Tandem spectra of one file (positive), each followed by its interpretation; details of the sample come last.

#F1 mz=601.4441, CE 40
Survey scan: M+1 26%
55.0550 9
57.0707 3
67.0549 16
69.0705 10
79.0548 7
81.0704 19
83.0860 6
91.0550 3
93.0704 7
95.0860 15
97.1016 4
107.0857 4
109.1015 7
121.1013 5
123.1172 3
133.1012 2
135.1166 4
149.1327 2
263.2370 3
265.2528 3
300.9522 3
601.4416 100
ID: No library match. Formula candidates: C37H61O6+ (score 0.25, explains 97%). Fragments with one fitting formula: 149.1327 C11H17+, 135.1166 C10H15+, 133.1012 C10H13+, 123.1172 C9H15+, 121.1013 C9H13+, 109.1015 C8H13+, 107.0857 C8H11+, 97.1016 C7H13+, 95.0860 C7H11+, 93.0704 C7H9+, 91.0550 C7H7+, 83.0860 C6H11+, 81.0704 C6H9+, 79.0548 C6H7+, 69.0705 C5H9+, 67.0549 C5H7+, 57.0707 C4H9+, 55.0550 C4H7+. RT = 10.7 min

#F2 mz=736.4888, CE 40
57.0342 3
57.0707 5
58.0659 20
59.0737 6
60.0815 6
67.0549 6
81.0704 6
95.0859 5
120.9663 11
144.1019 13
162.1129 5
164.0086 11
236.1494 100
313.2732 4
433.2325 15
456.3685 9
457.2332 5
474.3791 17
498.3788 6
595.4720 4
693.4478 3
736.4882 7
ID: Best ion formula, uncertain: C39H72NNaO8P+. (p = 0.59) The spectrum may be mixed. RT = 10.7 min.
Peaks:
- 57.0707 C4H9+
- 58.0659 C3H8N+
- 60.0815 C3H10N+
- 67.0549 C5H7+
- 81.0704 C6H9+
- 95.0859 C7H11+
- 144.1019 C7H14NO2+
- 162.1129 C7H16NO3+
- 164.0086 C2H8NNaO4P+
- 236.1494 C10H22NO5+
- 433.2325 C19H39NaO7P+
- 457.2332 C21H39NaO7P+
- 736.4882 C39H72NNaO8P+ (precursor)

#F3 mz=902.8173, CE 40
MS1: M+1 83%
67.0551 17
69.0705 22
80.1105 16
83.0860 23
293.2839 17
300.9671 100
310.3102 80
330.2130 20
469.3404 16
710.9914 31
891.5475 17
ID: The ion is C57H108NO6+. RT = 10.7 min

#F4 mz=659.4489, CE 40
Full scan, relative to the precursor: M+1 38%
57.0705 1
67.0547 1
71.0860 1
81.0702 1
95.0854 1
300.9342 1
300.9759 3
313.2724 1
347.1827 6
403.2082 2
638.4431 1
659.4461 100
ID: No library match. Formula: undetermined. Fragments with one fitting formula: 95.0854 C7H11+, 81.0702 C6H9+, 71.0860 C5H11+, 67.0547 C5H7+, 57.0705 C4H9+. RT = 10.8 min

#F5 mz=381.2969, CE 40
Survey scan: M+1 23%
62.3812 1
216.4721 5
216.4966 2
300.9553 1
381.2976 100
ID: The ion is C21H42NaO4+. Another ion of the same compound would help confirm this. RT = 10.8 min

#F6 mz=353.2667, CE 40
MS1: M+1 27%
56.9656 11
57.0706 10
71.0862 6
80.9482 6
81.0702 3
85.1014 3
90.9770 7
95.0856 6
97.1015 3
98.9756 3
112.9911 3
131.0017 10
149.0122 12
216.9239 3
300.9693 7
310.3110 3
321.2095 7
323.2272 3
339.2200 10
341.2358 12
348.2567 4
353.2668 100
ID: Best ion formula, uncertain: C19H38NaO4+. A better scan would help confirm this. RT = 10.8 min

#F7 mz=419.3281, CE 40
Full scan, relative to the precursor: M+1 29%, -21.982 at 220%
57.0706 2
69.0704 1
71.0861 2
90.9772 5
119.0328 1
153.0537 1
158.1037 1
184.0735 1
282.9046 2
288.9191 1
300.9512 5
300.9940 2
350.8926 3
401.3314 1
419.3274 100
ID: The ion is C28H44NaO+. Another ion of the same compound would help confirm this. RT = 10.8 min

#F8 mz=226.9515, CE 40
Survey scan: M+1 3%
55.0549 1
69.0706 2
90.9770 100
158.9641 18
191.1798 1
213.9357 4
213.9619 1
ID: Reads as salt cluster ion (C3H3O6Na4+). (p = 0.97). RT = 10.8 min

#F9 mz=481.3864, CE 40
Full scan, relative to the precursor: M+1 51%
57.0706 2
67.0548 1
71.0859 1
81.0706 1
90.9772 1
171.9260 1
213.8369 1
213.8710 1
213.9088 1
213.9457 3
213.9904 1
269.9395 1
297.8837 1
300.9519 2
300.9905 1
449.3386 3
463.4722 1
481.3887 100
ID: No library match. Formula: undetermined. Fragments with one fitting formula: 81.0706 C6H9+, 71.0859 C5H11+, 67.0548 C5H7+, 57.0706 C4H9+. RT = 10.8 min

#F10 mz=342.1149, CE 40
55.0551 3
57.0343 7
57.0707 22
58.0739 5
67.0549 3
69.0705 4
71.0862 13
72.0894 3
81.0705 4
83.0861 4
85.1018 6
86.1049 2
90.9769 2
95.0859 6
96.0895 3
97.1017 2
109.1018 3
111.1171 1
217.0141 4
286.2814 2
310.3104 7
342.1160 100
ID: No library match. Formula: undetermined. Fragments with one fitting formula: 111.1171 C8H15+, 109.1018 C8H13+, 97.1017 C7H13+, 95.0859 C7H11+, 85.1018 C6H13+, 83.0861 C6H11+, 81.0705 C6H9+, 71.0862 C5H11+, 69.0705 C5H9+, 67.0549 C5H7+, 57.0707 C4H9+, 57.0343 C3H5O+, 55.0551 C4H7+. The spectrum may be mixed. RT = 10.8 min

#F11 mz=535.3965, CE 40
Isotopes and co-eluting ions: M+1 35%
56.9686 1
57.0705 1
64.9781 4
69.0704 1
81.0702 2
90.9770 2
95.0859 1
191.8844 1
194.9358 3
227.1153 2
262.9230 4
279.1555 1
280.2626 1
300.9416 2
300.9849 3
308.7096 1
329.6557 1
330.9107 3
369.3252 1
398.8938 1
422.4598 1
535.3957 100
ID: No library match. Formula: undetermined. Fragments with one fitting formula: 95.0859 C7H11+, 81.0702 C6H9+, 69.0704 C5H9+, 57.0705 C4H9+. RT = 10.8 min

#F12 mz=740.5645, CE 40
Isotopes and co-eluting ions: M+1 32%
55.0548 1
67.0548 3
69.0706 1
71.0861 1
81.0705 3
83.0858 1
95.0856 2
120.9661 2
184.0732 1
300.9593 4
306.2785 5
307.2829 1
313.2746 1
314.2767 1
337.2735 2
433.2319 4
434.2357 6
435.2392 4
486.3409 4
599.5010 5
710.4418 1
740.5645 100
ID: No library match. Formula candidates: C40H79NNaO9+ (score 0.27, explains 73%). Fragments with one fitting formula: 95.0856 C7H11+, 83.0858 C6H11+, 81.0705 C6H9+, 71.0861 C5H11+, 69.0706 C5H9+, 67.0548 C5H7+, 55.0548 C4H7+. RT = 10.8 min

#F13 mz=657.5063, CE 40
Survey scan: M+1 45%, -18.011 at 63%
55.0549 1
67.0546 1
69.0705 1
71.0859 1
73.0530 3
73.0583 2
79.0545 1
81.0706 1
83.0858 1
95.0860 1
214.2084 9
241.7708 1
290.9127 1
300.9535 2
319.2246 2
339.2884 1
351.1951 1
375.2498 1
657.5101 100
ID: The ion is C39H70NaO6+. A better scan would help confirm this. RT = 10.8 min

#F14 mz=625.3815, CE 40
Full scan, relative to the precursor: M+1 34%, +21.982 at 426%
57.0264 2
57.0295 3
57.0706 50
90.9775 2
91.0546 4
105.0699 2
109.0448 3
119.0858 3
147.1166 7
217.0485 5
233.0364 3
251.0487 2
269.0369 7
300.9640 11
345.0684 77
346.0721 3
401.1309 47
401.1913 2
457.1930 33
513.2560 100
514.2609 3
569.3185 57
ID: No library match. Formula: undetermined. Mass differences fit C4H8 to 569.3185. Fragments with one fitting formula: 147.1166 C11H15+, 57.0706 C4H9+. RT = 10.8 min

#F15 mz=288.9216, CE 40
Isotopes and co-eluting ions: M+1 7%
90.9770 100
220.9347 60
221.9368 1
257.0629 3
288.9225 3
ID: Reads as inorganic or metal-containing ion. (p = 0.80). RT = 10.8 min

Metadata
Organism or sample type: Triticum aestivum
Instrument: Thermo Q Exactive HF-X Orbitrap
Sample metadata: method: positive polarity, C18; extract: 80% methanol; material: grain; strain: Zhengmai 7698; chromatography: Reversed phase; Thermo Hypersil GOLD C18 (100 x 2.1mm, 1.9um); cultivar: ZM7698
Dataset: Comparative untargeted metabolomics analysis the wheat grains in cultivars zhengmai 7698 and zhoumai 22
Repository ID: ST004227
